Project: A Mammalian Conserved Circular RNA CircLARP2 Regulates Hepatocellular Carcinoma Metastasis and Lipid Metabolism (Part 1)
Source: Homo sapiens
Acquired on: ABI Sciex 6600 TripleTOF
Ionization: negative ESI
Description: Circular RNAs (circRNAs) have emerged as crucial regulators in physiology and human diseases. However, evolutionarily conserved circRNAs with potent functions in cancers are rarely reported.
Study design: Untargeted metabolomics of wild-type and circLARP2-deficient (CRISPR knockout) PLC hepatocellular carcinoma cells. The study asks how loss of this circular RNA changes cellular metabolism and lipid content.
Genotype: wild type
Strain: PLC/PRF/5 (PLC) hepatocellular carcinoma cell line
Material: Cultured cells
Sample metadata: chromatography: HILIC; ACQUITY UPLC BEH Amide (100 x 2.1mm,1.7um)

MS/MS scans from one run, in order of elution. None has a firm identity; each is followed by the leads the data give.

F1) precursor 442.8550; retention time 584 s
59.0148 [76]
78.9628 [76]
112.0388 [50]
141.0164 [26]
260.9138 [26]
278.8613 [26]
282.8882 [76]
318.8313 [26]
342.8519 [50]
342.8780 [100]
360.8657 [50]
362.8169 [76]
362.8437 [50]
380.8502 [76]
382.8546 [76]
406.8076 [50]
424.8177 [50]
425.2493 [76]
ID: Likely inorganic or metal-containing ion. (p = 0.65)

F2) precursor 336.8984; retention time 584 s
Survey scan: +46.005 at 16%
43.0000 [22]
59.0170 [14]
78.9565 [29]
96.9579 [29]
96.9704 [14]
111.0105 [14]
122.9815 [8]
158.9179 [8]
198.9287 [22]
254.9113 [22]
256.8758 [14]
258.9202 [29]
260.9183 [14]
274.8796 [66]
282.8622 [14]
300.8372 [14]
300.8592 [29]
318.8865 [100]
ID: Likely inorganic or metal-containing ion. (p = 0.65)

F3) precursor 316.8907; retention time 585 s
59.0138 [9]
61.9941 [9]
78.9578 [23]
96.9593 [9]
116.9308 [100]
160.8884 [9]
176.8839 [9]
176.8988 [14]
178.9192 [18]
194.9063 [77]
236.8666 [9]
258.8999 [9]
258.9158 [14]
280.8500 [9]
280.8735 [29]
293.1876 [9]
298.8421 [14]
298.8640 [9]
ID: Likely inorganic or metal-containing ion. (p = 0.65) The spectrum may be mixed.

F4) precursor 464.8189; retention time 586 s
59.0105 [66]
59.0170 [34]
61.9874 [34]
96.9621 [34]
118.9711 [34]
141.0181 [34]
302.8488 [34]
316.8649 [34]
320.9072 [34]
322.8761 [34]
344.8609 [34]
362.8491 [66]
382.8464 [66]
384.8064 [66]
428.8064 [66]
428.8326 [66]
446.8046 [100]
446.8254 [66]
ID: Likely inorganic or metal-containing ion. (p = 0.65) The spectrum may be mixed.

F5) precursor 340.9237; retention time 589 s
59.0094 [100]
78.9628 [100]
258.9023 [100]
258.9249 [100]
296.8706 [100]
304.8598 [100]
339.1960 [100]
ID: Likely inorganic or metal-containing ion. (p = 0.65) The spectrum may be mixed.

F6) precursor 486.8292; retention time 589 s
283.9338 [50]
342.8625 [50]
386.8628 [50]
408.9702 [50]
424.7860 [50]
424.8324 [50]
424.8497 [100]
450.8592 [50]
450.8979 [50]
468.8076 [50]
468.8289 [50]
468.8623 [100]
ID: Likely inorganic or metal-containing ion. (p = 0.65)

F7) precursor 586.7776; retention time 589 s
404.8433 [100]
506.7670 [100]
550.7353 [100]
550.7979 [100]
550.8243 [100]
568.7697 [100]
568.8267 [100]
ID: Likely inorganic or metal-containing ion. (p = 0.65) The spectrum may be mixed.

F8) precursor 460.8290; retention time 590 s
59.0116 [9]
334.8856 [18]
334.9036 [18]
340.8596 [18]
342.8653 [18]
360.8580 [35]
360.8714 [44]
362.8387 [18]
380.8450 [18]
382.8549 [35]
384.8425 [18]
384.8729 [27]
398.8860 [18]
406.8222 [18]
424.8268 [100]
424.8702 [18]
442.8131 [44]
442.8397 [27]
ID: Likely inorganic or metal-containing ion. (p = 0.65) The spectrum may be mixed.

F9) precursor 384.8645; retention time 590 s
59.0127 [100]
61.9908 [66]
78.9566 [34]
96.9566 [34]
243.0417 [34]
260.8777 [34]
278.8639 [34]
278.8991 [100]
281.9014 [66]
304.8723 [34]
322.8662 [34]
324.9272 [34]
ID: Likely inorganic or metal-containing ion. (p = 0.65)

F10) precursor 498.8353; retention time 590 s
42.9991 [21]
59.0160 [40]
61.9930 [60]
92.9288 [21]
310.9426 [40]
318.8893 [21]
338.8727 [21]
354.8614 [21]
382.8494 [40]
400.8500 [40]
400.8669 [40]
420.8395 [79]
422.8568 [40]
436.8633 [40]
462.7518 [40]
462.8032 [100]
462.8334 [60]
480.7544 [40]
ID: Likely inorganic or metal-containing ion. (p = 0.65)

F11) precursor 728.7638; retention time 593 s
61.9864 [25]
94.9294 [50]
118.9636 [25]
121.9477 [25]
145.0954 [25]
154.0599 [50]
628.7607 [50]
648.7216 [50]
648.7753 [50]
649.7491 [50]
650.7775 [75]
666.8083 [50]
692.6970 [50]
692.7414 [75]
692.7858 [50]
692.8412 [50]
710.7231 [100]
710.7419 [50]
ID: Mass differences fit HCl to 692.7858, 2 H2O to 692.7414. The spectrum may be mixed.

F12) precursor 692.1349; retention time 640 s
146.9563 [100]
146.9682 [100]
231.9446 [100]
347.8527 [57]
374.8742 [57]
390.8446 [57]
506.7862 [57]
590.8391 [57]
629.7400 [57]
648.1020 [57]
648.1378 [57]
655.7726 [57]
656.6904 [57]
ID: Likely inorganic or metal-containing ion. (p = 0.65)

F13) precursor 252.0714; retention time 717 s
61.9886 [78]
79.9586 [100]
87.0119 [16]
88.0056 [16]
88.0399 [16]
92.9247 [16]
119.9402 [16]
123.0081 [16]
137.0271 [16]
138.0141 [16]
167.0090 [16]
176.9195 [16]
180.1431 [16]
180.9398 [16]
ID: Candidate ion formulas, none certain: C9H18NO3S2- 0.26; C12H14NO3S- 0.14. Low-mass fragments fit 88.0399 C3H6NO2-.

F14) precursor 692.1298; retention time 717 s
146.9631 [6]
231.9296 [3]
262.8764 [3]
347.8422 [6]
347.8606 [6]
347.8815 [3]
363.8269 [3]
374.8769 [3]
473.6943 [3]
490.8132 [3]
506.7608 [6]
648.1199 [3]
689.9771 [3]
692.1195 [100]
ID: Likely inorganic or metal-containing ion. (p = 0.65)
